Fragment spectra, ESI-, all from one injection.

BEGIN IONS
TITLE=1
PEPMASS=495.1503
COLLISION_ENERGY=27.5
59.0138 55 C2H3O2-
67.0188 48 C4H3O-
93.0344 50 C6H5O-
111.0087 78 C5H3O3-
111.0451 56 C6H7O2-
127.0400 100 C6H7O3-
137.0242 49 C7H5O3-
139.0036 62
181.0504 97 C9H9O4-
335.0768 53
END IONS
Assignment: Tentative composition C23H27O12-.

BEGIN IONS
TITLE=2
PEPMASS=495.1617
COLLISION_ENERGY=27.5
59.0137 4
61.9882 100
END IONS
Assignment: No confident match or formula.

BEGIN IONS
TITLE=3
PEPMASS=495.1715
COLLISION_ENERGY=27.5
59.0137 19 C2H3O2-
71.0137 55 C3H3O2-
85.0293 21 C4H5O2-
101.0242 38 C4H5O3-
107.0502 79 C7H7O-
113.0244 21 C5H5O3-
151.0398 98 C8H7O3-
161.0454 38 C6H9O5-
181.0716 100 C6H13O6-
313.0923 26
END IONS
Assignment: Tentative composition C20H31O14-.

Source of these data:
Species named by the depositors: Osmanthus fragrans
MS platform: Q Exactive
Project: Reference metabolome of Osmanthus fragrans, several tissues, redundant spectra removed
